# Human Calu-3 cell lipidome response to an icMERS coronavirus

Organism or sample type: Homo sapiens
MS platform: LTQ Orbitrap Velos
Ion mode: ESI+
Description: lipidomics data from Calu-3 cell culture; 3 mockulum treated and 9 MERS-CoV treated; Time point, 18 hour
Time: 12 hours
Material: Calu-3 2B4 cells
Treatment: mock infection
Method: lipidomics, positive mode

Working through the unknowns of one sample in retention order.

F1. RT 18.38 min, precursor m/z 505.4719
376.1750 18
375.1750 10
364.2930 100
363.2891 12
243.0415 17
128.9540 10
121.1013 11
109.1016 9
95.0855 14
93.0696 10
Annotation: Small ions: 121.1013 C9H13+, 109.1016 C8H13+, 95.0855 C7H11+, 93.0696 C7H9+. No confident formula. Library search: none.

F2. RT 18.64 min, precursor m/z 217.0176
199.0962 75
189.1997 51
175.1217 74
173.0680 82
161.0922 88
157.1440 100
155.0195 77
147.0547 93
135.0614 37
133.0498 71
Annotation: No confident formula. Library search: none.

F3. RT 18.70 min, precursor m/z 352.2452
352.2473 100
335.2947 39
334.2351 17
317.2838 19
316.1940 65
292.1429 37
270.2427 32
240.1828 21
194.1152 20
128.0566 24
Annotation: Precursor loses H2O to 334.2351. No confident formula. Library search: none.

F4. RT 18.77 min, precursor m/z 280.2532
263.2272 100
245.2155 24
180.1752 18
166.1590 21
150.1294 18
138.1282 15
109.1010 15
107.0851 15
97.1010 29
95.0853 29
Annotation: Precursor loses NH3 to 263.2272. No confident formula. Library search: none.

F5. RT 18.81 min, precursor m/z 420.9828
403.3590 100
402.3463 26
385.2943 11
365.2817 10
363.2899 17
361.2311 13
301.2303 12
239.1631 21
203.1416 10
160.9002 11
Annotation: Likely inorganic or metal-containing ion. A better scan would help confirm this.

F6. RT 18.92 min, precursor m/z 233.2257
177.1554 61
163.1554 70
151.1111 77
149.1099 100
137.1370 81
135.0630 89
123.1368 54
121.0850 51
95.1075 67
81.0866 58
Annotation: Composition C17H29+; not identified further. A better scan would help confirm this. Much of the strong signal is not assigned to this ion.

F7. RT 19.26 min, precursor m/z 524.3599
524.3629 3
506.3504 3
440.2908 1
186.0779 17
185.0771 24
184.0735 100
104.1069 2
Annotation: Tentative composition C26H53NO7P+. The selected precursor is its M+2 isotope peak.

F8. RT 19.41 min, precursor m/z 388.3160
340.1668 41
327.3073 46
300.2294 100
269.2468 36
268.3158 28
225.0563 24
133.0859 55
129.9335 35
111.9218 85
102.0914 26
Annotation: Small ions: 133.0859 C6H13O3+, 102.0914 C5H12NO+. Possible markers: 133.0859 (polyethylene glycol unit). No confident formula. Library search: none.

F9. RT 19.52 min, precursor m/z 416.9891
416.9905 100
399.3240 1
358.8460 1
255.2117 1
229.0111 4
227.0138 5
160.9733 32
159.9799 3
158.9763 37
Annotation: Tentative composition C18H15Cl4N2O+. The selected precursor is its M+2 isotope peak.

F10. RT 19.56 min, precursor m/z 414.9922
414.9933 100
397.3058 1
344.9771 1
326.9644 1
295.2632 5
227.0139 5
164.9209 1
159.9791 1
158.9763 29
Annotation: [M+H]+ of C18H14Cl4N2O; best candidate, uncertain: Isoconazole, Clc1ccc(C(Cn2ccnc2)OCc2c(Cl)cccc2Cl)c(Cl)c1.
Annotated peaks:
  414.9933: precursor
  227.0139: C10H9Cl2N2+
  158.9763: C7H5Cl2+
Candidates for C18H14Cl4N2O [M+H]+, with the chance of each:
  Isoconazole, Clc1ccc(C(Cn2ccnc2)OCc2c(Cl)cccc2Cl)c(Cl)c1: 0.56
  Miconazole, Clc1ccc(COC(Cn2ccnc2)c2ccc(Cl)cc2Cl)c(Cl)c1: 0.33
  Clc1ccc(C(Cn2ccnc2)OCc2cccc(Cl)c2Cl)c(Cl)c1: 0.03
  other: 0.08

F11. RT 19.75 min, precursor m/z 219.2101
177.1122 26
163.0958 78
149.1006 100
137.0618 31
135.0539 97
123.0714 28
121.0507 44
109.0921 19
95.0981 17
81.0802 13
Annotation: Composition C16H27+; not identified further. A better scan would help confirm this. Much of the strong signal is not assigned to this ion.

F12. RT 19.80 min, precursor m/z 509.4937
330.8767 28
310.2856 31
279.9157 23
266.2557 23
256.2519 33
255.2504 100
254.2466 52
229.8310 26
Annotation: Tentative composition C32H63N2O2+. The selected precursor is its M+2 isotope peak.

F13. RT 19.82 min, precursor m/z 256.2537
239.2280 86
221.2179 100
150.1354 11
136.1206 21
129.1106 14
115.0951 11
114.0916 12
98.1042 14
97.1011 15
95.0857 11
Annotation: Precursor loses NH3 to 239.2280, H2O + NH3 to 221.2179. No confident formula. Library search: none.

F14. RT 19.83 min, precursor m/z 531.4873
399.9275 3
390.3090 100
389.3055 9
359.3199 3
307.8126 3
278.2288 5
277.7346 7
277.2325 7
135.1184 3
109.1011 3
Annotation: Tentative composition C34H63N2O2+. A better scan would help confirm this.

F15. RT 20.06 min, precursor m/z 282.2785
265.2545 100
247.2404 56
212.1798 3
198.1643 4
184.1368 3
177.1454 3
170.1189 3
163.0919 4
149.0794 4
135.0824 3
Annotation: Tentative composition C18H36NO+.
